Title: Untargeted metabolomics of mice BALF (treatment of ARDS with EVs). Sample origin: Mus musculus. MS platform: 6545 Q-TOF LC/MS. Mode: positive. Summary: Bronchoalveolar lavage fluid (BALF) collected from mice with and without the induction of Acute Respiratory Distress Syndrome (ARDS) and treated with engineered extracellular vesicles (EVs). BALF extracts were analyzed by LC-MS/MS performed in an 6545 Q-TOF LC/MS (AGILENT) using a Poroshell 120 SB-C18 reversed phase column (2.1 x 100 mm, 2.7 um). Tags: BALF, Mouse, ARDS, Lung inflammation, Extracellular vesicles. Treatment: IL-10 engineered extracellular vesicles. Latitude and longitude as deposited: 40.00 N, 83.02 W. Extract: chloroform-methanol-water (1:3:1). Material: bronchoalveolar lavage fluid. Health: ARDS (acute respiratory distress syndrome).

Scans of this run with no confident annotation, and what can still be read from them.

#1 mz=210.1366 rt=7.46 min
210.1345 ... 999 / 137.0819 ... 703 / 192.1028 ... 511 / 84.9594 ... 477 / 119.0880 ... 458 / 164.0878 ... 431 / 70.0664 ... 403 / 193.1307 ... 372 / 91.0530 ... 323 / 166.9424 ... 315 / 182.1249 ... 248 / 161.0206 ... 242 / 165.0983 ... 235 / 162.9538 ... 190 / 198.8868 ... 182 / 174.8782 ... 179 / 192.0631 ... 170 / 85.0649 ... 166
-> The ion is C9H16N5O+. A better scan would help confirm this.

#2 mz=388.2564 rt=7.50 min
89.0604 ... 999 (C4H9O2+ (*CCOCCO)) / 133.0864 ... 750 (C6H13O3+ (*CCOCCOCCO)) / 177.1130 ... 246 (C8H17O4+ (*CCOCCOCCOCCO)) / 371.2294 ... 137 (C16H35O9+ (loss of NH3)) / 158.0450 ... 33 / 87.0446 ... 28 / 167.1173 ... 24 / 134.0920 ... 20
-> [M+NH4]+ of C16H34O9, probably Octaethylene glycol, OCCOCCOCCOCCOCCOCCOCCOCCO. Class: Organooxygen compounds.
Ranked candidates for C16H34O9 [M+NH4]+: Octaethylene glycol, OCCOCCOCCOCCOCCOCCOCCOCCO 89% | none of these 11%

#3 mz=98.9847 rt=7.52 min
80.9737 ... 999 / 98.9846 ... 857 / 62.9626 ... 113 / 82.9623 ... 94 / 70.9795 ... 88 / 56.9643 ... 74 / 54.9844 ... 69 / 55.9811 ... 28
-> Likely inorganic or metal-containing ion.

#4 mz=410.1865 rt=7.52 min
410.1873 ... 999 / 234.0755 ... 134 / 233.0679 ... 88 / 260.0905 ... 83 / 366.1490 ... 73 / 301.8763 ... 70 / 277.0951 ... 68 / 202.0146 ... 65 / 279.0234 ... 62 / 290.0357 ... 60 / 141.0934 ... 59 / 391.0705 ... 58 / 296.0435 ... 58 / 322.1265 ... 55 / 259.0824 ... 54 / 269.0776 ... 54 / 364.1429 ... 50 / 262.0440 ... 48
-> Precursor loses C2H6O to 364.1429. Formula: undetermined. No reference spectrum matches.

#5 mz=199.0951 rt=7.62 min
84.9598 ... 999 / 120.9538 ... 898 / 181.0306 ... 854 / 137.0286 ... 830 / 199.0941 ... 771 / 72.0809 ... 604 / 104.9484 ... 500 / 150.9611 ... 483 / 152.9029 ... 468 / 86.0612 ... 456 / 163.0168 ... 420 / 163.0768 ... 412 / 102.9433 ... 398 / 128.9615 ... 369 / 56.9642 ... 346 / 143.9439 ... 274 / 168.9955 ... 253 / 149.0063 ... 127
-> Formula: undetermined. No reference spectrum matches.

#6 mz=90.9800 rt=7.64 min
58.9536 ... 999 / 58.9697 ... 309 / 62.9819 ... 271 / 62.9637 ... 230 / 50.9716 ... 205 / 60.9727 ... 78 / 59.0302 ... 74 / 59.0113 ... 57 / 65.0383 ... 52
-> Likely inorganic or metal-containing ion.

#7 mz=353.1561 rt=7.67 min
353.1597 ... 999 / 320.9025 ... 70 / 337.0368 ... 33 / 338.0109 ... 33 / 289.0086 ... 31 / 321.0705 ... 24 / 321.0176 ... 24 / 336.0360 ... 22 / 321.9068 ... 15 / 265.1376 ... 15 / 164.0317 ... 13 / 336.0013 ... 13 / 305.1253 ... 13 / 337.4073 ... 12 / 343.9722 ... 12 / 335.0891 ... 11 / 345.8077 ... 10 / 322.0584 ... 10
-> Ion formula probably C16H26NaO7+. A better scan would help confirm this.

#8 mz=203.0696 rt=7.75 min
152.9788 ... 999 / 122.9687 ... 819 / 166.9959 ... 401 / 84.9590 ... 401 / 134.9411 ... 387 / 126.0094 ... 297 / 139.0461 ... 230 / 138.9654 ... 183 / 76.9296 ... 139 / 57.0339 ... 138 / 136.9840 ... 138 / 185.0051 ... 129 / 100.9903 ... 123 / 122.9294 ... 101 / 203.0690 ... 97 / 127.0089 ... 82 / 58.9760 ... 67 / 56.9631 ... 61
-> Formula: undetermined. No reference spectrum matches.

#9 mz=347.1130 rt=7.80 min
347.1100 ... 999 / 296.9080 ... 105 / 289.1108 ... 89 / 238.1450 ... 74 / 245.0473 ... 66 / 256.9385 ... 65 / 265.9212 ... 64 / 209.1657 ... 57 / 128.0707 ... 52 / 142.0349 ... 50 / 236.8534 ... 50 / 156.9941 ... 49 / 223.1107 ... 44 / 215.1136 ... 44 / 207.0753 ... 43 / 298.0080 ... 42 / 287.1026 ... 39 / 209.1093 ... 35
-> Ion formula probably C13H24KO8+. Another ion of the same compound would help confirm this.

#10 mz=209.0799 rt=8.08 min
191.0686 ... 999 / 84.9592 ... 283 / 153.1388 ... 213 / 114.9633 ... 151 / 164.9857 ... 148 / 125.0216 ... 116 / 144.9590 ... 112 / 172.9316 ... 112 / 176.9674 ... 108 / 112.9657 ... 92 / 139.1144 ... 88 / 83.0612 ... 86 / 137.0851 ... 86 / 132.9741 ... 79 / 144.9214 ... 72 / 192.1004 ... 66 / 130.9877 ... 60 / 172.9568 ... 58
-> Ion formula probably C11H13O4+. The call may need more than this one scan. Some main peaks are unassigned, so the spectrum may be mixed.

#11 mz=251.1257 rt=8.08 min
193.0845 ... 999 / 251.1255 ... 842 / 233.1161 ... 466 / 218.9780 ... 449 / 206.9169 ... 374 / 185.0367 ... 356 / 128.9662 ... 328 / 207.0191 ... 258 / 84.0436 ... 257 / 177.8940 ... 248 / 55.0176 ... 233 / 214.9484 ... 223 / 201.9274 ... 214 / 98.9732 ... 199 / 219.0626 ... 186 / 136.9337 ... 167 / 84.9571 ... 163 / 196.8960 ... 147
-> Ion formula probably C12H20NaO4+. A better scan would help confirm this. Some main peaks are unassigned, so the spectrum may be mixed.

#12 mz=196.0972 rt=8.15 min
86.0602 ... 999 (C4H8NO+ (loss of C6H6O2)) / 139.0707 ... 114 / 85.9657 ... 107 / 133.9016 ... 97 / 145.9599 ... 82 / 150.0571 ... 82 / 123.0467 ... 79 / 122.0637 ... 78 / 177.8973 ... 77 / 84.9592 ... 75 / 151.1092 ... 66 / 152.8667 ... 64 / 163.9690 ... 57 / 120.9345 ... 56 / 153.0747 ... 54 / 178.0589 ... 49 / 126.0920 ... 49 (C7H12NO+ (loss of C3H2O2)) / 165.9399 ... 44
-> Ion formula probably C10H14NO3+.

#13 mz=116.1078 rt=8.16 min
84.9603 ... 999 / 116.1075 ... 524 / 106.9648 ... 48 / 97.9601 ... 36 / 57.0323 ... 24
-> The ion is C6H14NO+. Some main peaks are unassigned, so the spectrum may be mixed.

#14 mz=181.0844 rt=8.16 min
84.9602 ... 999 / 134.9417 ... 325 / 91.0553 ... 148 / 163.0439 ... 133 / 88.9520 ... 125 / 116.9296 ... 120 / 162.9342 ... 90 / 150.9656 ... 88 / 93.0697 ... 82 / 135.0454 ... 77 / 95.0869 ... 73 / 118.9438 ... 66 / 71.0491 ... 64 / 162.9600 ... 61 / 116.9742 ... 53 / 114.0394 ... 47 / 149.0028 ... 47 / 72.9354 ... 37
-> Formula: undetermined. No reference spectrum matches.

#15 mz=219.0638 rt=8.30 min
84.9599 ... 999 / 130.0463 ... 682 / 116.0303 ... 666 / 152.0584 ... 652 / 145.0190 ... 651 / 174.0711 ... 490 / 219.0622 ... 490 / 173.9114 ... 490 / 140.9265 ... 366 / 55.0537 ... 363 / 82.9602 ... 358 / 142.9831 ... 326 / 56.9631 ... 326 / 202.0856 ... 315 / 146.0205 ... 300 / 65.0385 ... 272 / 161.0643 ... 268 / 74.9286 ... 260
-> Formula: undetermined. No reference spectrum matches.
